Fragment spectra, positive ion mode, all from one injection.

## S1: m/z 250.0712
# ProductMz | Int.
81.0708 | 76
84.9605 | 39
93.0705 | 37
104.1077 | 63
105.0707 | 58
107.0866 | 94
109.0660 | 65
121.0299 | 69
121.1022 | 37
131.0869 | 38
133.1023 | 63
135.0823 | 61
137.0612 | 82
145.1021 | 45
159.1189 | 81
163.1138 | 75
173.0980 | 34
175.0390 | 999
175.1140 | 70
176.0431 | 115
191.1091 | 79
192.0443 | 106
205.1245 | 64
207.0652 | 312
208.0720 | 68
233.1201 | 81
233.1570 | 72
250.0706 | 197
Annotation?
Best ion formula, uncertain: C12H12NO5+. tR 3.0 min.
Peak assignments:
  m/z 250.0706 precursor
  m/z 207.0652 C11H11O4+ (loss of HNCO)
  m/z 175.0390 C10H7O3+ (loss of C2H5NO2)
  m/z 105.0707 C8H9+
  m/z 81.0708 C6H9+

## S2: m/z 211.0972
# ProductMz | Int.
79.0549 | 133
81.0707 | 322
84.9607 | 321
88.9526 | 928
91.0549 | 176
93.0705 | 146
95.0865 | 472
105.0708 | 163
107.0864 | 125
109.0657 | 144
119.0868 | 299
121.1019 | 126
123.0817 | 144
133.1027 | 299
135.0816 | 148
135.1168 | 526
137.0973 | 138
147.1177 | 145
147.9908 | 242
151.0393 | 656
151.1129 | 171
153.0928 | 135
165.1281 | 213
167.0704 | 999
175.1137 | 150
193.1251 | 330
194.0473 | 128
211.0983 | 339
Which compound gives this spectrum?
Best ion formula, uncertain: C11H15O4+. tR 3.0 min.

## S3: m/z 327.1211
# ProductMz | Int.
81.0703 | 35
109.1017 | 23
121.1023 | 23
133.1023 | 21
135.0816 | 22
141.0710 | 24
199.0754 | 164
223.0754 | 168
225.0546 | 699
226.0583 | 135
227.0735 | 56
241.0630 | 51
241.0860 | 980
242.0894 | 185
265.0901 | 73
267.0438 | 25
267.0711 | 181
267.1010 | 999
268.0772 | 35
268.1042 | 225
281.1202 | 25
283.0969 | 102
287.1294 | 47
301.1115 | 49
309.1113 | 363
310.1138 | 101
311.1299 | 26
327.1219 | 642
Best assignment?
Best ion formula, uncertain: C17H20NaO5+. tR 3.1 min.
Peak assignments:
  m/z 327.1219 precursor
  m/z 267.1010 C17H15O3+ (loss of H5NaO2)
  m/z 241.0860 C15H13O3+ (loss of C2H7NaO2)
  m/z 225.0546 C14H9O3+
  m/z 223.0754 C15H11O2+
  m/z 199.0754 C13H11O2+

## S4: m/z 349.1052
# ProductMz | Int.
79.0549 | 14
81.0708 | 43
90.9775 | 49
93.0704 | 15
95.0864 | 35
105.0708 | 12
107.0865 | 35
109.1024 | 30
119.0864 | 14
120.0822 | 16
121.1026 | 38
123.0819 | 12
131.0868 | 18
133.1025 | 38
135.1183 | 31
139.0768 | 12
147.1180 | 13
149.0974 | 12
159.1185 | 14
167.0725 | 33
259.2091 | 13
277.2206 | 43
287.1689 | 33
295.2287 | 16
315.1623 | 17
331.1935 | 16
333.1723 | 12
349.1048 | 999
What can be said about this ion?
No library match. Formula: undetermined. By mass alone: 93.0704 C7H9+. tR 3.1 min.

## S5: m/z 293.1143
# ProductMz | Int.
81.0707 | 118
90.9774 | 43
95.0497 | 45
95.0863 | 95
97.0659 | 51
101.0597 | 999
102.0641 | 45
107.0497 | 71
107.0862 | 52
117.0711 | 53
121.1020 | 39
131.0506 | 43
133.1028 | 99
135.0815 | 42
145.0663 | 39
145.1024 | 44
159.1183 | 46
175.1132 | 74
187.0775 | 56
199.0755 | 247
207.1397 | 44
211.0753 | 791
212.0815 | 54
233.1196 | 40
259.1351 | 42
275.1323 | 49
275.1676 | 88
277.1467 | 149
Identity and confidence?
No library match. Tentative formulas, best first: C14H17N2O5+ 0.10. By mass alone: 107.0497 C7H7O+, 101.0597 C5H9O2+. tR 3.2 min.

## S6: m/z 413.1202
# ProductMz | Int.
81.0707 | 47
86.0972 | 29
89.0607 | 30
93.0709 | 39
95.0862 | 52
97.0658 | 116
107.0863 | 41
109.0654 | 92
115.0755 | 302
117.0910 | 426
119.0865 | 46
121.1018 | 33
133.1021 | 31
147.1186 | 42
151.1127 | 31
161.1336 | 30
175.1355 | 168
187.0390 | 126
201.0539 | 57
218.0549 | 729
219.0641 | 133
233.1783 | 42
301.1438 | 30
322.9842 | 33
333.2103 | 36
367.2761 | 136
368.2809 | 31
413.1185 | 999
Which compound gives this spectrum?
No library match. Formula: undetermined. By mass alone: 117.0910 C6H13O2+, 115.0755 C6H11O2+. tR 3.2 min.

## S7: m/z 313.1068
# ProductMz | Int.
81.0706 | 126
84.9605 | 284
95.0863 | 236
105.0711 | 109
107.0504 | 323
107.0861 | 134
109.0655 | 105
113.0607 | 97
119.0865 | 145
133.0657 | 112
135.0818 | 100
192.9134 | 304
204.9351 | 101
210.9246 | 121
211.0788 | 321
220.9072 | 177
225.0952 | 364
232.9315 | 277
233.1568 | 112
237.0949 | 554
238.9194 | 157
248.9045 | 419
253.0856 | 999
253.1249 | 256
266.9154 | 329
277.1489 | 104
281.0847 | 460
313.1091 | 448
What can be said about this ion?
Best ion formula, uncertain: C18H17O5+. tR 3.2 min.

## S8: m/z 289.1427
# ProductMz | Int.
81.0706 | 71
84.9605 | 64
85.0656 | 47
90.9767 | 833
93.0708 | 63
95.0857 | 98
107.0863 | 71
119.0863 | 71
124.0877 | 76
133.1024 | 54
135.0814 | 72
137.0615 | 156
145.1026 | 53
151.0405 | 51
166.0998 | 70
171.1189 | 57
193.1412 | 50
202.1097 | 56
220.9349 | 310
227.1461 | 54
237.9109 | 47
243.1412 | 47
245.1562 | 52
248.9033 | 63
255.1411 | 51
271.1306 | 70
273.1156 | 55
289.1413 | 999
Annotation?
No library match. Formula: undetermined. By mass alone: 95.0857 C7H11+. tR 3.3 min.

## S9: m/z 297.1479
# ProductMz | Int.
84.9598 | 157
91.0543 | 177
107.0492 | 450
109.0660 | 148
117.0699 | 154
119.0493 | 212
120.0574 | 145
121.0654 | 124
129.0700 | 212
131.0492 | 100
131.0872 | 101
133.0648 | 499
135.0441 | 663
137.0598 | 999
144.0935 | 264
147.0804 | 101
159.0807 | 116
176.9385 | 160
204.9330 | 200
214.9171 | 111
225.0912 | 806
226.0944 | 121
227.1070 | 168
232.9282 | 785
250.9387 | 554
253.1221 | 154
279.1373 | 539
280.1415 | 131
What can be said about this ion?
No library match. Formula: undetermined. Precursor loses H2O to 279.1373. By mass alone: 137.0598 C8H9O2+, 129.0700 C10H9+, 117.0699 C9H9+, 107.0492 C7H7O+, 91.0543 C7H7+. tR 3.3 min.

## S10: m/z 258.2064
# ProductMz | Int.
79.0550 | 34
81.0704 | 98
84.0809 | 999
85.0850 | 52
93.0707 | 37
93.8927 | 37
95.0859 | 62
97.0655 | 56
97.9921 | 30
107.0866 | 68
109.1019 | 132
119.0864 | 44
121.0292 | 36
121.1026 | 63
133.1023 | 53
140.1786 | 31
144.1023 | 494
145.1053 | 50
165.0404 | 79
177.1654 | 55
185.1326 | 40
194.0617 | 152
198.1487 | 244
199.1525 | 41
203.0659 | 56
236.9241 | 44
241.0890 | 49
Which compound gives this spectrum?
Ion C14H28NO3+, likely [M+H]+ of C14H27NO3; structure open. tR 3.4 min.
Peak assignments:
  m/z 198.1487 C11H20NO2+ (loss of C3H8O)
  m/z 144.1023 C7H14NO2+
  m/z 119.0864 C9H11+
  m/z 109.1019 C8H13+
  m/z 97.0655 C6H9O+
  m/z 95.0859 C7H11+
  m/z 84.0809 C5H10N+
  m/z 81.0704 C6H9+

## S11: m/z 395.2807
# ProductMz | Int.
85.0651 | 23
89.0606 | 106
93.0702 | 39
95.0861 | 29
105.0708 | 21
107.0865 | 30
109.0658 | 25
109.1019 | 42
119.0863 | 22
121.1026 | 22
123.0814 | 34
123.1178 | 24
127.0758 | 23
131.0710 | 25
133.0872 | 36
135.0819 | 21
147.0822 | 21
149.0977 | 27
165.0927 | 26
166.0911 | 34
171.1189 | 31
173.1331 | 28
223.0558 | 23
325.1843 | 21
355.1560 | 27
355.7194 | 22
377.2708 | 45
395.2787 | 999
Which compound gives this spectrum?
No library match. Formula: undetermined. Precursor loses H2O to 377.2708. By mass alone: 173.1331 C13H17+, 127.0758 C7H11O2+, 93.0702 C7H9+, 85.0651 C5H9O+. tR 3.4 min.

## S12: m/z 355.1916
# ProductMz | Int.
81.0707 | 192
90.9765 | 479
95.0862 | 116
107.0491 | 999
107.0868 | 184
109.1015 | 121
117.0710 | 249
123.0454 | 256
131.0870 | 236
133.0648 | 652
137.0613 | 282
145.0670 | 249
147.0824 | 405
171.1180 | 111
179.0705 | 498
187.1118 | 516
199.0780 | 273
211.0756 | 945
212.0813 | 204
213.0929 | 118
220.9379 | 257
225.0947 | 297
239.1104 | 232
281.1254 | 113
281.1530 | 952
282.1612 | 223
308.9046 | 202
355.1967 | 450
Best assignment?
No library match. Tentative formulas, best first: C22H27O4+ 0.60. Assuming C22H27O4+: main product ions: 281.1530 C19H21O2+, 211.0756 C14H11O2+, 187.1118 C13H15O+, 179.0705 C10H11O3+, 133.0648 C9H9O+, 109.1015 C8H13+, 107.0491 C7H7O+, 95.0862 C7H11+, 81.0707 C6H9+. tR 3.6 min.

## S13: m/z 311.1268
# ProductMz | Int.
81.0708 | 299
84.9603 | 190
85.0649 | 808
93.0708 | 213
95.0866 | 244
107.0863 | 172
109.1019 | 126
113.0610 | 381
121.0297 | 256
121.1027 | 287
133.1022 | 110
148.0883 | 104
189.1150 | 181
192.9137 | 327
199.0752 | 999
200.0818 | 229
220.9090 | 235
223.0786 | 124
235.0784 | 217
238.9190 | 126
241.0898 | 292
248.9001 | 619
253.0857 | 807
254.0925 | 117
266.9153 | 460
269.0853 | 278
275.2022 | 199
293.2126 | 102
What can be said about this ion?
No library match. Formula: undetermined. By mass alone: 85.0649 C5H9O+. tR 3.8 min.

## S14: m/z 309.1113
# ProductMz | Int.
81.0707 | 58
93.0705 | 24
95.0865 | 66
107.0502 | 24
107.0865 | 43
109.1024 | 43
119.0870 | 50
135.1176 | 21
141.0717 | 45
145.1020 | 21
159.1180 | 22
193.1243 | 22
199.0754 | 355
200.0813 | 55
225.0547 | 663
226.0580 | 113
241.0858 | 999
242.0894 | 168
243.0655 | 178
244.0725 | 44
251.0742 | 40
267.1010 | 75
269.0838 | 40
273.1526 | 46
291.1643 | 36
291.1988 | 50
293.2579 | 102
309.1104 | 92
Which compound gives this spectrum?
Best ion formula, uncertain: C19H17O4+. May be an in-source fragment. tR 3.8 min.
Peak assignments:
  m/z 309.1104 precursor
  m/z 267.1010 C17H15O3+ (loss of C2H2O)
  m/z 243.0655 C14H11O4+ (loss of C5H6)
  m/z 241.0858 C15H13O3+ (loss of C4H4O)
  m/z 225.0547 C14H9O3+ (loss of C5H8O)
  m/z 199.0754 C13H11O2+
  m/z 107.0865 C8H11+
  m/z 95.0865 C7H11+
  m/z 81.0707 C6H9+

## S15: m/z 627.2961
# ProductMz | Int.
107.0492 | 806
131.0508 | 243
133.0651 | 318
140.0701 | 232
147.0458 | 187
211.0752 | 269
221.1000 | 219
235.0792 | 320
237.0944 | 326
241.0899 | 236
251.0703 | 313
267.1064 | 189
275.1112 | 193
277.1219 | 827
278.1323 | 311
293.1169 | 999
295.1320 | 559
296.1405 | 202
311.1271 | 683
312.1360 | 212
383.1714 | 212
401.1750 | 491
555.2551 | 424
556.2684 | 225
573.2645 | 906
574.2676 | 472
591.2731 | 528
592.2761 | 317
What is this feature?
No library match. Formula: undetermined. Precursor loses 2 H2O to 591.2731, 3 H2O to 573.2645. By mass alone: 140.0701 C7H10NO2+, 107.0492 C7H7O+. tR 3.9 min.

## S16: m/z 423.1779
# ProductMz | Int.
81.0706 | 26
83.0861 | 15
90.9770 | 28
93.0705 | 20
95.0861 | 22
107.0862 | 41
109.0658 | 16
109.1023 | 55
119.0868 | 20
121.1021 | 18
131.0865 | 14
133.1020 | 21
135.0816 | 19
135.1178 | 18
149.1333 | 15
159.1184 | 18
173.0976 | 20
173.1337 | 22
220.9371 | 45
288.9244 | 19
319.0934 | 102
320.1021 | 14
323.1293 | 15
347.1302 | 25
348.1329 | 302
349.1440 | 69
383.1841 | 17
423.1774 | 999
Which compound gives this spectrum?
Best ion formula, uncertain: C23H28NaO6+. tR 3.9 min.
Peak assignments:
  m/z 423.1774 precursor
  m/z 349.1440 C22H21O4+ (loss of CH7NaO2)
  m/z 348.1329 C20H21NaO4+•
  m/z 319.0934 C18H16NaO4+
  m/z 149.1333 C11H17+
  m/z 135.1178 C10H15+
  m/z 133.1020 C10H13+
  m/z 131.0865 C10H11+
  m/z 121.1021 C9H13+
  m/z 109.0658 C7H9O+
  m/z 107.0862 C8H11+
  m/z 95.0861 C7H11+
  m/z 93.0705 C7H9+
  m/z 83.0861 C6H11+
  m/z 81.0706 C6H9+

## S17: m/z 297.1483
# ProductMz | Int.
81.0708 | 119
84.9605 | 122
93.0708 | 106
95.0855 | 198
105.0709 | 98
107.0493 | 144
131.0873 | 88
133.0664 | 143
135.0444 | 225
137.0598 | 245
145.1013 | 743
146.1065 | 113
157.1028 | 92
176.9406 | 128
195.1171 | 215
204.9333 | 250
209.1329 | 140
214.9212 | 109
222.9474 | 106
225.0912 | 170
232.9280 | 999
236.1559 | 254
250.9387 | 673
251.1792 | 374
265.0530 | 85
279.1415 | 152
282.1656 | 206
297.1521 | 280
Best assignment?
Best ion formula, uncertain: C19H21O3+. May be an in-source fragment. tR 3.9 min.

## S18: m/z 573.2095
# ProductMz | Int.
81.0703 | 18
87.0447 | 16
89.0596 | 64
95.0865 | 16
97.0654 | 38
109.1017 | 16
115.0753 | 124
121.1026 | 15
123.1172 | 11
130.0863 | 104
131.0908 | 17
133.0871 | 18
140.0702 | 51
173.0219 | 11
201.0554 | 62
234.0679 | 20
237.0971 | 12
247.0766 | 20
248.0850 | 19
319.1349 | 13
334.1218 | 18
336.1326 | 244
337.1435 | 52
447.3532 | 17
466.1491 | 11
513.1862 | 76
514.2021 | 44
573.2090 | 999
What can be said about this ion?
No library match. Formula: undetermined. By mass alone: 140.0702 C7H10NO2+, 130.0863 C6H12NO2+, 115.0753 C6H11O2+, 109.1017 C8H13+, 89.0596 C4H9O2+, 81.0703 C6H9+. tR 3.9 min.

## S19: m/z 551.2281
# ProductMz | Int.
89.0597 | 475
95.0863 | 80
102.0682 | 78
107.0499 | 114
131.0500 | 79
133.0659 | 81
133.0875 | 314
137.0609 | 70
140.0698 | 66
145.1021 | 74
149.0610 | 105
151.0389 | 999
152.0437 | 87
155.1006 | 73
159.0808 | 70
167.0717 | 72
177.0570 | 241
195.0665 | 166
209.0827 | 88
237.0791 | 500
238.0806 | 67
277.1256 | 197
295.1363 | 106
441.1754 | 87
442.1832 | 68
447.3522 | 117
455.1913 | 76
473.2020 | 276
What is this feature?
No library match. Formula: undetermined. By mass alone: 89.0597 C4H9O2+. tR 3.9 min.

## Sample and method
Organism: Zea mays with Bacillus subtilis
Acquired on: Q-Exactive
Preparation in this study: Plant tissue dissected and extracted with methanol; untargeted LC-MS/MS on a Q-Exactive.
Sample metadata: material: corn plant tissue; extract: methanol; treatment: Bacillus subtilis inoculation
Dataset: Corn-Bacillus Interaction V
